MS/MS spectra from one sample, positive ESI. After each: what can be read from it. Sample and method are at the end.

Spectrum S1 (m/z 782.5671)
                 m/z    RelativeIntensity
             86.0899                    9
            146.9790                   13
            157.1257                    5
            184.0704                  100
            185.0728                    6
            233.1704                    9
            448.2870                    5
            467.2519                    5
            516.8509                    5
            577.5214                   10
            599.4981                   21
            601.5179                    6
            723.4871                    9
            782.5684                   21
Likely formula C44H80NO8P ([M+H]+, ion C44H81NO8P+). RT 528 s.

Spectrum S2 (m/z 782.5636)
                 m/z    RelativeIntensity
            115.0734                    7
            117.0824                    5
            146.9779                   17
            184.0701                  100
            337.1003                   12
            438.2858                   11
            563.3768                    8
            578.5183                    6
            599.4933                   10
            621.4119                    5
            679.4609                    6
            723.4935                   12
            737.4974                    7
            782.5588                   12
Best ion formula, uncertain: C42H82NNaO8P+. Class: Glycerophospholipids. (p = 0.87). RT 558 s.
Fragment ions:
782.5588: C42H82NNaO8P+ (precursor)
723.4935: C39H73NaO8P+ (loss of C3H9N)

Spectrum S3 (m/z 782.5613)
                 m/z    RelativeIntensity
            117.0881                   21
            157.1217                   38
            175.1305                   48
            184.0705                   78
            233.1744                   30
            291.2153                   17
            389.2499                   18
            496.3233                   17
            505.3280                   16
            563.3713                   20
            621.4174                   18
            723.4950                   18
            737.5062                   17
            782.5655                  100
Best ion formula, uncertain: C42H82NNaO8P+. This scan alone may not settle the call. RT 573 s.

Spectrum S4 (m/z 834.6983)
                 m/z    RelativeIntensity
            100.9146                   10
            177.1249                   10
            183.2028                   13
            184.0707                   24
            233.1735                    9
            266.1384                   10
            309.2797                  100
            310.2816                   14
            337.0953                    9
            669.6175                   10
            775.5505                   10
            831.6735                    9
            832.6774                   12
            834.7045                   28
No confident formula. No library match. RT 579 s.

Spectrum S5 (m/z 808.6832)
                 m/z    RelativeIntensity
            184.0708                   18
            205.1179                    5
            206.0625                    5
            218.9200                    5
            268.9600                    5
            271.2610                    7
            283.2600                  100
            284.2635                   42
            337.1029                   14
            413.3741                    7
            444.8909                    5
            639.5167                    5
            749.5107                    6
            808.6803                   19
Best ion formula, uncertain: C45H94NO10+. This scan alone may not settle the call. Some main peaks are unassigned, so the spectrum may be mixed. RT 587 s.

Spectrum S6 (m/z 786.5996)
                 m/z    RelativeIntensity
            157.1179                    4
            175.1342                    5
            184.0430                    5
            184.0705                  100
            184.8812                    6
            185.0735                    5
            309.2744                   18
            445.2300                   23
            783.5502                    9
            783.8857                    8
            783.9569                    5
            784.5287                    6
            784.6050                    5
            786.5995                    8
The ion is C44H85NO8P+. RT 592 s.

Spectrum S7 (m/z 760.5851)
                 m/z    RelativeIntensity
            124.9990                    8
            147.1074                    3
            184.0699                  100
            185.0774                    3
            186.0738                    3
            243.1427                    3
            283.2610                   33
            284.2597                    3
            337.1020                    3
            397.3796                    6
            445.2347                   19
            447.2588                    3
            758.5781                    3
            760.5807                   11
The ion is C42H83NO8P+. RT 596 s.

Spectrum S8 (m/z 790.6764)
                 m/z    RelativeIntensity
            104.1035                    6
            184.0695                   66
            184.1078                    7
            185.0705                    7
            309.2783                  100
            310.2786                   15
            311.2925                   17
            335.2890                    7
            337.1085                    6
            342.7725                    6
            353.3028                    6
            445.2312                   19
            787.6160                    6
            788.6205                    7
A weak lead: SM 39:1;O2, C44H89N2O6P, [M+NH4]+. (p = 0.63). RT 596 s.
Fragment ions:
311.2925: C20H39O2+
309.2783: C20H37O2+
184.1078: C8H14N3O2+

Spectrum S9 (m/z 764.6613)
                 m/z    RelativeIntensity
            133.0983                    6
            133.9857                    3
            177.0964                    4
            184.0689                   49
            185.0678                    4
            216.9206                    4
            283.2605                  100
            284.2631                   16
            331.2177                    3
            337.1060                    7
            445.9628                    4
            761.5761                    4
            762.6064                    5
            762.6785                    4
Best ion formula, uncertain: C43H90NO9+. This scan alone may not settle the call. RT 598 s.

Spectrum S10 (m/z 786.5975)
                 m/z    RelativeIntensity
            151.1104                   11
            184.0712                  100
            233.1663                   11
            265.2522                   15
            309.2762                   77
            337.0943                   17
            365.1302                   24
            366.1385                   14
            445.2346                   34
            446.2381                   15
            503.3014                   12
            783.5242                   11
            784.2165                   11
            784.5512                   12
Best ion formula, uncertain: C44H85NO8P+. RT 606 s.

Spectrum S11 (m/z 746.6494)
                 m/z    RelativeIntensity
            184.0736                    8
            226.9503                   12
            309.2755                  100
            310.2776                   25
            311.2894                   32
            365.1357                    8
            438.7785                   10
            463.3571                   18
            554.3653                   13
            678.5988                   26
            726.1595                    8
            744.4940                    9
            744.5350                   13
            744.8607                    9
Best ion formula, uncertain: C43H88NO8+. Another ion of the same compound would help confirm this. Some main peaks are unassigned, so the spectrum may be mixed. RT 612 s.

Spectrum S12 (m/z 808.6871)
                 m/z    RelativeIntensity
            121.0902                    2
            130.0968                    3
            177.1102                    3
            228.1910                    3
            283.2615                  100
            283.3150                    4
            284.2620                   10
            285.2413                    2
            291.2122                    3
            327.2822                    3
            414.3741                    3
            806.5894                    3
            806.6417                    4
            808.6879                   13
Tentatively CCCCCCCCCCCCCCCC(=O)OCCOCCOCCOCCOCCOCCOCCOCCOCCCCCCCCCCCCC or a related isomer (C45H90O10, [M+NH4]+). This scan alone may not settle the call. (p = 0.51). RT 618 s.
Fragment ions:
808.6879: C45H94NO10+ (precursor)
283.2615: C18H35O2+
Possible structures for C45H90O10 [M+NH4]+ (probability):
0.51 CCCCCCCCCCCCCCCC(=O)OCCOCCOCCOCCOCCOCCOCCOCCOCCCCCCCCCCCCC
0.49 none of these

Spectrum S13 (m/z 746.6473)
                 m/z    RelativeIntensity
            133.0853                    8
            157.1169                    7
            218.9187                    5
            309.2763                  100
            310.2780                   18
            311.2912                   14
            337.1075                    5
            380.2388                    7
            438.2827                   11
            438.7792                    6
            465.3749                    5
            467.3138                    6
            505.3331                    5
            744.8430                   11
Best ion formula, uncertain: C43H88NO8+. Another ion of the same compound would help confirm this. (p = 0.51). RT 624 s.
Fragment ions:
465.3749: C25H53O7+
309.2763: C20H37O2+

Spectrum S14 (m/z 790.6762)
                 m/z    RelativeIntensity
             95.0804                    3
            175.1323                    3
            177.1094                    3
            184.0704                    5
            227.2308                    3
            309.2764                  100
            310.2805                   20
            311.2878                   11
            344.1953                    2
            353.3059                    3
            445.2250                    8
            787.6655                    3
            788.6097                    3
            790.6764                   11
Best ion formula, uncertain: C45H92NO9+. (p = 0.73). RT 627 s.
Fragment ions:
790.6764: C45H92NO9+ (precursor)
309.2764: C20H37O2+
Possible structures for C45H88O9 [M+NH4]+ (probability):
0.13 CCCCCCCCC=CCCCCCCCC(=O)OCCOCCOCCOCCOCCOCCOCCOCCCCCCCCCCCCC (in silico)
0.87 none of these

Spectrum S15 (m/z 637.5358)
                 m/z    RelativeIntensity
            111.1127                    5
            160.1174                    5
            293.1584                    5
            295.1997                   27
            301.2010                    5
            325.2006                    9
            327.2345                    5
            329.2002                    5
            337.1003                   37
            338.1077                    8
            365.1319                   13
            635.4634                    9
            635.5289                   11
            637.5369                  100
Best ion formula, uncertain: C39H73O6+. This scan alone may not settle the call. RT 640 s.

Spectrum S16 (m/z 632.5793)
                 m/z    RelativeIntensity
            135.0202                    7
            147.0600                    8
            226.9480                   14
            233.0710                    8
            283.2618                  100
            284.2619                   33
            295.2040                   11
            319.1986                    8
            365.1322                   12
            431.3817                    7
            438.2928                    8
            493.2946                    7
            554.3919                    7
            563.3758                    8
Likely formula C37H74O6 ([M+NH4]+, ion C37H78NO6+). This scan alone may not settle the call. (p = 0.71). RT 641 s.
Fragment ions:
283.2618: C18H35O2+
Possible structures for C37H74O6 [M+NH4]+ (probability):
0.25 CCCCCCCCCCCCCCCC(=O)OCCOCCOCCOCCOCCCCCCCCCCCCC
0.05 CCCCCCCCCCCCCCCCCCCCCCCCCCCCC(=O)OCCOCCOCCOCCO (in silico)
0.70 none of these

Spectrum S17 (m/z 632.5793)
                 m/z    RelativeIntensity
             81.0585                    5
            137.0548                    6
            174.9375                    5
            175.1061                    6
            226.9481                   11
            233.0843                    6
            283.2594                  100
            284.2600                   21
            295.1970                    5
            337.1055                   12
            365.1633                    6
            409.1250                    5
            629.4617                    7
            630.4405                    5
The ion is C37H78NO6+. This scan alone may not settle the call. Some main peaks are unassigned, so the spectrum may be mixed. RT 642 s.

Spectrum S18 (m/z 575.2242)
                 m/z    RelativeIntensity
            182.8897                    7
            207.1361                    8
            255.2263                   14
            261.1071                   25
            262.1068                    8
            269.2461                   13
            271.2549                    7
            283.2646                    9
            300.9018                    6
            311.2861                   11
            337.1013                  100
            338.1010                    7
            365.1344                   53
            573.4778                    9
Best ion formula, uncertain: C31H36NaO9+. This scan alone may not settle the call. RT 643 s.

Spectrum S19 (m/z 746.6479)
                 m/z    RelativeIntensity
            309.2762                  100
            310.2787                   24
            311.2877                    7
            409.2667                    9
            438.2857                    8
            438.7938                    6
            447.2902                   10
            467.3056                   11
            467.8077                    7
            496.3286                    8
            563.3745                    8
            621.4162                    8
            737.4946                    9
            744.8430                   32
Best ion formula, uncertain: C43H88NO8+. Another ion of the same compound would help confirm this. RT 651 s.

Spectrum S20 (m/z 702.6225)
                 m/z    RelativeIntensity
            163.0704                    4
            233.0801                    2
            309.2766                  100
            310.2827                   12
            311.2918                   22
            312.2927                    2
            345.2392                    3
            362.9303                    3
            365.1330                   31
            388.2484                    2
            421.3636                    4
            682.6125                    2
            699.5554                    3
Best ion formula, uncertain: C41H84NO7+. (p = 0.55). RT 652 s.
Fragment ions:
309.2766: C20H37O2+

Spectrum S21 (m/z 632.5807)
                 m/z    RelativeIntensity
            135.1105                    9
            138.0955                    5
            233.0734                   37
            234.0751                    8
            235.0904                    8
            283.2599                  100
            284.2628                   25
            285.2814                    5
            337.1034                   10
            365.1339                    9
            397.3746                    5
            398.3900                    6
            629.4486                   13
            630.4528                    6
The ion is C37H78NO6+. This scan alone may not settle the call. Some main peaks are unassigned, so the spectrum may be mixed. RT 652 s.

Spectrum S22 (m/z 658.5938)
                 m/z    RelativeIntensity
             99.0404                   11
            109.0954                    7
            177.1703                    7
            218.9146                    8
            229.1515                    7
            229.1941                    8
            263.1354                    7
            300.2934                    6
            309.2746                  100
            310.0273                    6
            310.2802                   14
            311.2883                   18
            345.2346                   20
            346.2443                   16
No confident formula. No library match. RT 653 s.

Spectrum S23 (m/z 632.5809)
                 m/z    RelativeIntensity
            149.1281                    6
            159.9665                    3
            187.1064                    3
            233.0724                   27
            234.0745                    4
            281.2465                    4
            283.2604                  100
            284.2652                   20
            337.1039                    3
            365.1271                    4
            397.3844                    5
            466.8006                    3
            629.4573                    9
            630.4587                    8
The ion is C37H78NO6+. This scan alone may not settle the call. RT 656 s.

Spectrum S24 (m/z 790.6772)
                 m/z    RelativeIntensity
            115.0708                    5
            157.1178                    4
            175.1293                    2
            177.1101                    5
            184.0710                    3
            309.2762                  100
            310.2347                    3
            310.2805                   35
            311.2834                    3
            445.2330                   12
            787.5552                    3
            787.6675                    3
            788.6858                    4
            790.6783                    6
A weak lead: SM 39:1;O2, C44H89N2O6P, [M+NH4]+. (p = 0.58). RT 659 s.

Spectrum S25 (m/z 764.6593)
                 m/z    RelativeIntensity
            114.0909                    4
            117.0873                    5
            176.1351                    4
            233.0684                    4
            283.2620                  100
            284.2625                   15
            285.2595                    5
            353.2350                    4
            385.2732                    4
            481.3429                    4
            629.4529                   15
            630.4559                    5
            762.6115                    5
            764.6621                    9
Best ion formula, uncertain: C43H90NO9+. This scan alone may not settle the call. (p = 0.69). RT 659 s.
Fragment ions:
764.6621: C43H90NO9+ (precursor)
385.2732: C25H37O3+
283.2620: C18H35O2+
Possible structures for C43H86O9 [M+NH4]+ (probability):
0.34 CCCCCCCCCCCCCCCC(=O)OCCOCCOCCOCCOCCOCCOCCOCCCCCCCCCCCCC
0.66 none of these

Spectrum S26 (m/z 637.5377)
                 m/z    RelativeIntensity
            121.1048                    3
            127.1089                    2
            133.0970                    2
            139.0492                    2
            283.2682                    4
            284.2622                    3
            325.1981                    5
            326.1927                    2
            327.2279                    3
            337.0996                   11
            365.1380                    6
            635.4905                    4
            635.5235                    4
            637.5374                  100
Best ion formula, uncertain: C39H73O6+. This scan alone may not settle the call. RT 660 s.

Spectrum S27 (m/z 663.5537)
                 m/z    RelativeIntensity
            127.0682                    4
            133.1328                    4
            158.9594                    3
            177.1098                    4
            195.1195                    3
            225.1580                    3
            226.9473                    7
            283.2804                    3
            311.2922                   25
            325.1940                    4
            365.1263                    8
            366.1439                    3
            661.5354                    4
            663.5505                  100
Best ion formula, uncertain: C41H75O6+. RT 661 s.

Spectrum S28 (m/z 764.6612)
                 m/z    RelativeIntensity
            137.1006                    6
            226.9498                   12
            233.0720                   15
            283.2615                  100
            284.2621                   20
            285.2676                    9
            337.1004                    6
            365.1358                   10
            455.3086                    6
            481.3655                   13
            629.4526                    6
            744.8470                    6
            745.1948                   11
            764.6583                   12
Best ion formula, uncertain: C43H90NO9+. This scan alone may not settle the call. (p = 0.66). RT 661 s.
Fragment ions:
764.6583: C43H90NO9+ (precursor)
283.2615: C18H35O2+
Possible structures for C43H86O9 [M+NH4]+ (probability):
0.34 CCCCCCCCCCCCCCCC(=O)OCCOCCOCCOCCOCCOCCOCCOCCCCCCCCCCCCC
0.66 none of these

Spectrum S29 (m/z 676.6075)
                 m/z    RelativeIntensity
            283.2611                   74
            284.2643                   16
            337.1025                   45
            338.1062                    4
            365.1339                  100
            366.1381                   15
Best ion formula, uncertain: C39H82NO7+. RT 662 s.

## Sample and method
Instrument: maXis
Study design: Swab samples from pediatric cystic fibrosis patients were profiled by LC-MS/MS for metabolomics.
Method: maXis LC-MS/MS
Run type: blank
Data set: Pediatric CF samples
